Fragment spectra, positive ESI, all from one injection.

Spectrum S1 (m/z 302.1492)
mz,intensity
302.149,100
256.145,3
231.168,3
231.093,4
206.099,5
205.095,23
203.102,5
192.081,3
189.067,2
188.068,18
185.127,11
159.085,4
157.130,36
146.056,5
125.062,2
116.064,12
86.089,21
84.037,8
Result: Ion formula C16H20N3O3+; adduct and structure open. A better scan would help confirm this. Elutes at 104 s.

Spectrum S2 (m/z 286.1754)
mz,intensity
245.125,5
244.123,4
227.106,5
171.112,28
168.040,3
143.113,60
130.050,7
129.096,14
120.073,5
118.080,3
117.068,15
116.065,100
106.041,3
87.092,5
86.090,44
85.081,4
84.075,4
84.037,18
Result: Tentative composition C13H24N3O4+. Some main peaks are unassigned, so the spectrum may be mixed. Elutes at 104 s.

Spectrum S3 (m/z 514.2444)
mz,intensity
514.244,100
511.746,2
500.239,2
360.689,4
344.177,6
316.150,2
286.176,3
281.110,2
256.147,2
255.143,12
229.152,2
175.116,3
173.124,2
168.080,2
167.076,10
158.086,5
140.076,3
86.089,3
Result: Tentative composition C21H36N7O6S+. A better scan would help confirm this. Elutes at 104 s.
Assigned peaks: 281.110 = C17H17N2S+; 344.177 = C19H26N3OS+; 514.244 = precursor

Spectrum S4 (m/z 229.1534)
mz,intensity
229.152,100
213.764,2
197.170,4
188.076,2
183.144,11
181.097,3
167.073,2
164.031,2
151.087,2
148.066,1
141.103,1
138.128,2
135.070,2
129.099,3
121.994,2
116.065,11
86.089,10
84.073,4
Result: Small ions: 141.103 C7H13N2O+, 138.128 C9H16N+. No confident formula. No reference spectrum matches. Elutes at 105 s.

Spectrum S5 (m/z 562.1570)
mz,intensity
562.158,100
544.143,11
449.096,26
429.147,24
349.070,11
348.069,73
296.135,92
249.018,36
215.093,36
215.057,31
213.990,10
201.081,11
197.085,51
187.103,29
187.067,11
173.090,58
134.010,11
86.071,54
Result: Precursor loses H2O to 544.143. No confident formula. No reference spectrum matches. Elutes at 107 s.

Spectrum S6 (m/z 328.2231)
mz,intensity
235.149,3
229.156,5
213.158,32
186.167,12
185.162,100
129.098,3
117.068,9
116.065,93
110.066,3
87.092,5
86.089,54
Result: Ion formula C16H30N3O4+; adduct and structure open. A better scan would help confirm this. Some main peaks are unassigned, so the spectrum may be mixed. Elutes at 109 s.

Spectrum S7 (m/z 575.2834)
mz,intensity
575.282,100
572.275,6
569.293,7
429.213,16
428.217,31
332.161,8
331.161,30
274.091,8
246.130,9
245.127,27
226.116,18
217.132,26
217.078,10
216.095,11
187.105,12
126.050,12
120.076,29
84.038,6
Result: Likely NC(=O)CCC(NC(=O)C1CCCN1C(=O)C1CCCN1C(=O)C(N)Cc1ccccc1)C(=O)NC(CO)C(=O)O or a close isomer (C27H38N6O8, [M+H]+). Likely class: Polypeptides. Elutes at 110 s.
Possible structures for C27H38N6O8 [M+H]+ (probability): NC(=O)CCC(NC(=O)C1CCCN1C(=O)C1CCCN1C(=O)C(N)Cc1ccccc1)C(=O)NC(CO)C(=O)O, p=70%; not listed, p=30%
Assigned peaks: 120.076 = C3H10N3O2+; 216.095 = C6H12N6O3+•; 217.132 = C13H17N2O+; 245.127 = C14H17N2O2+; 331.161 = C13H23N4O6+; 428.217 = C23H30N3O5+; 429.213 = C22H29N4O5+; 575.282 = precursor

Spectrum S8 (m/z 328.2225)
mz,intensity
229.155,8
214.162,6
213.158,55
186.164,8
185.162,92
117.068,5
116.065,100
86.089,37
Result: Ion formula C16H30N3O4+; adduct and structure open. A better scan would help confirm this. Elutes at 111 s.

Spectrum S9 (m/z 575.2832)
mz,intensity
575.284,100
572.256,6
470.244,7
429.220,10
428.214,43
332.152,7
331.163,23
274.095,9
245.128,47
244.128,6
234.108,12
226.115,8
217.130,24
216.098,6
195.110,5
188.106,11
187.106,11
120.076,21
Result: Likely NC(=O)CCC(NC(=O)C1CCCN1C(=O)C1CCCN1C(=O)C(N)Cc1ccccc1)C(=O)NC(CO)C(=O)O or a close isomer (C27H38N6O8, [M+H]+). Elutes at 111 s.
Possible structures for C27H38N6O8 [M+H]+ (probability): NC(=O)CCC(NC(=O)C1CCCN1C(=O)C1CCCN1C(=O)C(N)Cc1ccccc1)C(=O)NC(CO)C(=O)O, p=72%; not listed, p=28%
Assigned peaks: 120.076 = C3H10N3O2+; 188.106 = C12H14NO+; 217.130 = C8H17N4O3+; 226.115 = C5H16N5O5+; 234.108 = C8H16N3O5+; 244.128 = C10H18N3O4+; 245.128 = C14H17N2O2+; 331.163 = C18H23N2O4+; 332.152 = C21H20N2O2+•; 470.244 = C20H34N6O7+•; 575.284 = precursor

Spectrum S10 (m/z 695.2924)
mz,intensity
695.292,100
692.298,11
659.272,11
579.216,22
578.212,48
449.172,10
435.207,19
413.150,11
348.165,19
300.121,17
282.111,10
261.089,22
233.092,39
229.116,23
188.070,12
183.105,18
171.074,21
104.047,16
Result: Precursor loses 2 H2O to 659.272. No confident formula. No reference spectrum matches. Elutes at 111 s.

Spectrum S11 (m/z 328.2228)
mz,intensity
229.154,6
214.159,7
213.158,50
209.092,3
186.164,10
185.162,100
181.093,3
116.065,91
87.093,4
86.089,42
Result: Ion formula C16H30N3O4+; adduct and structure open. A better scan would help confirm this. Elutes at 112 s.

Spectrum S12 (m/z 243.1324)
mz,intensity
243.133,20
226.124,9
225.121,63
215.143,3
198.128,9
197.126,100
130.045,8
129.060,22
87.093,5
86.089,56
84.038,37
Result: Ion formula C11H19N2O4+; adduct and structure open. A better scan would help confirm this. Elutes at 112 s.

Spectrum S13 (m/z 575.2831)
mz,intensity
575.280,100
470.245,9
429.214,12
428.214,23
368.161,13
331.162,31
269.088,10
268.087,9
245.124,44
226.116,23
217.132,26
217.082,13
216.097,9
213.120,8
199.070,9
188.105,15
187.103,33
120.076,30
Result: [M+H]+ of C27H38N6O8; a weak lead is NC(=O)CCC(NC(=O)C1CCCN1C(=O)C1CCCN1C(=O)C(N)Cc1ccccc1)C(=O)NC(CO)C(=O)O or something close to it. Likely class: Polypeptides. A better scan would help confirm this. Elutes at 112 s.
Possible structures for C27H38N6O8 [M+H]+ (probability): NC(=O)CCC(NC(=O)C1CCCN1C(=O)C1CCCN1C(=O)C(N)Cc1ccccc1)C(=O)NC(CO)C(=O)O, p=70%; not listed, p=30%
Assigned peaks: 120.076 = C3H10N3O2+; 199.070 = C8H11N2O4+; 213.120 = C5H17N4O5+; 216.097 = C8H14N3O4+; 217.132 = C13H17N2O+; 245.124 = C9H17N4O4+; 269.088 = C10H13N4O5+; 429.214 = C22H29N4O5+; 470.245 = C22H36N3O8+; 575.280 = precursor

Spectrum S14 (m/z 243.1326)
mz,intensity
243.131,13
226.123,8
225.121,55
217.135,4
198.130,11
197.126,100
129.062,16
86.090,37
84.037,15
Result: Ion formula C11H19N2O4+; adduct and structure open. A better scan would help confirm this. Elutes at 113 s.

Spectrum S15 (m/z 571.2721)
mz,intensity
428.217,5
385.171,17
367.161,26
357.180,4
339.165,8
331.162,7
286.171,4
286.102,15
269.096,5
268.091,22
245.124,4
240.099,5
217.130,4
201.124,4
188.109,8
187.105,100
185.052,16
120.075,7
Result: Likely formula C24H38N6O10 ([M+H]+, ion C24H39N6O10+). A better scan would help confirm this. Elutes at 113 s.
Assigned peaks: 201.124 = C9H17N2O3+; 286.102 = C11H16N3O6+; 286.171 = C8H24N5O6+; 385.171 = C16H25N4O7+; 428.217 = C23H30N3O5+

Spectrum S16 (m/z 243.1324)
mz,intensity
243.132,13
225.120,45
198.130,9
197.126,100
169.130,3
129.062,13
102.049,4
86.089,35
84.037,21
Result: Tentative composition C11H19N2O4+. A better scan would help confirm this. Elutes at 114 s.

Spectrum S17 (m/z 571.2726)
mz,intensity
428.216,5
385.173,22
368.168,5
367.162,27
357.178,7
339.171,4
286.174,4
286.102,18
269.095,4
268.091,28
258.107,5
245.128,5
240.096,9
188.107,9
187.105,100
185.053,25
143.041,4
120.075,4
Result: Likely formula C24H38N6O10 ([M+H]+, ion C24H39N6O10+). A better scan would help confirm this. Elutes at 114 s.
Assigned peaks: 240.096 = C10H14N3O4+; 245.128 = C14H17N2O2+; 258.107 = C10H16N3O5+; 286.102 = C11H16N3O6+

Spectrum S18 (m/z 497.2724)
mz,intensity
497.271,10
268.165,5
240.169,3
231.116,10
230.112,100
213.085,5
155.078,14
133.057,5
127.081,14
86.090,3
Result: [M+H]+ of C22H36N6O7; a weak lead is CCC(C)C(NC(=O)C1CCCN1C(=O)CN)C(=O)N1CCCC1C(=O)NC(CC(N)=O)C(=O)O or something close to it. Likely class: Polypeptides. Elutes at 115 s.
Possible structures for C22H36N6O7 [M+H]+ (probability): CCC(C)C(NC(=O)C1CCCN1C(=O)CN)C(=O)N1CCCC1C(=O)NC(CC(N)=O)C(=O)O, p=30%; CC(C)CC(NC(=O)C1CCCN1C(=O)CN)C(=O)N1CCCC1C(=O)NC(CC(N)=O)C(=O)O (in silico), p=10%; not listed, p=60%
Assigned peaks: 230.112 = C9H16N3O4+; 268.165 = C13H22N3O3+; 497.271 = precursor

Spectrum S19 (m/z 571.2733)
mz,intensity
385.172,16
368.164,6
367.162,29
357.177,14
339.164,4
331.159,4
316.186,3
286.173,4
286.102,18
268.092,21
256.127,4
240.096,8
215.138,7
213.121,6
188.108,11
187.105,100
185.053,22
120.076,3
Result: Likely formula C24H38N6O10 ([M+H]+, ion C24H39N6O10+). A better scan would help confirm this. Elutes at 115 s.
Assigned peaks: 215.138 = C10H19N2O3+; 240.096 = C10H14N3O4+; 268.092 = C11H14N3O5+; 286.102 = C11H16N3O6+

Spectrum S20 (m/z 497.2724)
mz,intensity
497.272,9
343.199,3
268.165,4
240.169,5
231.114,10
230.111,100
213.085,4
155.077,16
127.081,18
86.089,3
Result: [M+H]+ of C22H36N6O7; a weak lead is CCC(C)C(NC(=O)C1CCCN1C(=O)CN)C(=O)N1CCCC1C(=O)NC(CC(N)=O)C(=O)O or something close to it. Elutes at 116 s.
Possible structures for C22H36N6O7 [M+H]+ (probability): CCC(C)C(NC(=O)C1CCCN1C(=O)CN)C(=O)N1CCCC1C(=O)NC(CC(N)=O)C(=O)O, p=30%; CC(C)CC(NC(=O)C1CCCN1C(=O)CN)C(=O)N1CCCC1C(=O)NC(CC(N)=O)C(=O)O (in silico), p=10%; not listed, p=60%
Assigned peaks: 240.169 = C12H22N3O2+; 497.272 = precursor

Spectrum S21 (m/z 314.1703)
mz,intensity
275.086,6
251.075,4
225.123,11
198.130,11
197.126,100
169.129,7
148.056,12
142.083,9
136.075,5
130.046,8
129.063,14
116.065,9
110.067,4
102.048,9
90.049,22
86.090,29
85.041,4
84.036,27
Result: Likely formula C14H23N3O5 ([M+H]+, ion C14H24N3O5+). Elutes at 117 s.

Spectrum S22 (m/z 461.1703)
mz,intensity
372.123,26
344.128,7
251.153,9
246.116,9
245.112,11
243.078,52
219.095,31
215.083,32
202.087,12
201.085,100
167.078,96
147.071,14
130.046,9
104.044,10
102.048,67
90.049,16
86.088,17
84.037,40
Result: Likely formula C18H28N4O8S ([M+H]+, ion C18H29N4O8S+). Elutes at 117 s.
Possible structures for C18H28N4O8S [M+H]+ (probability): CSCCC(NC(=O)C1CCC(=O)N1)C(=O)NC(CCC(=O)O)C(=O)NC(C)C(=O)O (in silico), p=21%; not listed, p=79%
Assigned peaks: 201.085 = C8H13N2O4+; 219.095 = C12H15N2S+; 243.078 = C10H15N2O3S+; 245.112 = C10H17N2O5+; 246.116 = C11H20NO3S+; 372.123 = C15H22N3O6S+ (C3H7NO2 lost)

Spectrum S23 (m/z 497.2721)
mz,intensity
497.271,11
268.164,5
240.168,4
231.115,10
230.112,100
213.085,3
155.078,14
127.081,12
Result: [M+H]+ of C22H36N6O7; a weak lead is CCC(C)C(NC(=O)C1CCCN1C(=O)CN)C(=O)N1CCCC1C(=O)NC(CC(N)=O)C(=O)O or something close to it. Elutes at 117 s.
Possible structures for C22H36N6O7 [M+H]+ (probability): CCC(C)C(NC(=O)C1CCCN1C(=O)CN)C(=O)N1CCCC1C(=O)NC(CC(N)=O)C(=O)O, p=30%; CC(C)CC(NC(=O)C1CCCN1C(=O)CN)C(=O)N1CCCC1C(=O)NC(CC(N)=O)C(=O)O (in silico), p=10%; not listed, p=60%
Assigned peaks: 230.112 = C9H16N3O4+; 268.164 = C13H22N3O3+; 497.271 = precursor

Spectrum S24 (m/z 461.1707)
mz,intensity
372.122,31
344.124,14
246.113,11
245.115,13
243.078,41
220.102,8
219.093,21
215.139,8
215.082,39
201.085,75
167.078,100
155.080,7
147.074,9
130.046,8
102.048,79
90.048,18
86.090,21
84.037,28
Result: Likely formula C18H28N4O8S ([M+H]+, ion C18H29N4O8S+). Elutes at 117 s.
Possible structures for C18H28N4O8S [M+H]+ (probability): CSCCC(NC(=O)C1CCC(=O)N1)C(=O)NC(CCC(=O)O)C(=O)NC(C)C(=O)O (in silico), p=21%; not listed, p=79%
Assigned peaks: 201.085 = C8H13N2O4+; 215.082 = C12H11N2O2+; 215.139 = C10H19N2O3+; 219.093 = C12H15N2S+; 243.078 = C10H15N2O3S+; 246.113 = C14H16NO3+; 372.122 = C15H22N3O6S+ (C3H7NO2 lost)

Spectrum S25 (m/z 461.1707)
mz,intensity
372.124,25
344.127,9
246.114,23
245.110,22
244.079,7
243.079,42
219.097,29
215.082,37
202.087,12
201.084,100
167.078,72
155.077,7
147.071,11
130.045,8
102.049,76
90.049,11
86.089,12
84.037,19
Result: Likely formula C18H28N4O8S ([M+H]+, ion C18H29N4O8S+). Elutes at 118 s.
Possible structures for C18H28N4O8S [M+H]+ (probability): CSCCC(NC(=O)C1CCC(=O)N1)C(=O)NC(CCC(=O)O)C(=O)NC(C)C(=O)O (in silico), p=21%; not listed, p=79%
Assigned peaks: 215.082 = C12H11N2O2+; 219.097 = C8H15N2O5+; 344.127 = C14H22N3O5S+

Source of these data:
Study organism: Homo sapiens
Mass spectrometer: maXis
Preparation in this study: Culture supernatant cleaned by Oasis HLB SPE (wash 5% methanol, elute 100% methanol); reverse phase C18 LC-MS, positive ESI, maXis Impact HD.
Material: culture supernatant
Medium: tryptic soy broth
Method: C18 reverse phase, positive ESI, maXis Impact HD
Strain: Staphylococcus epidermidis E13A
Setting: aerobic
Extract: SPE, 100% methanol elution
Dataset: HMP cultures full set
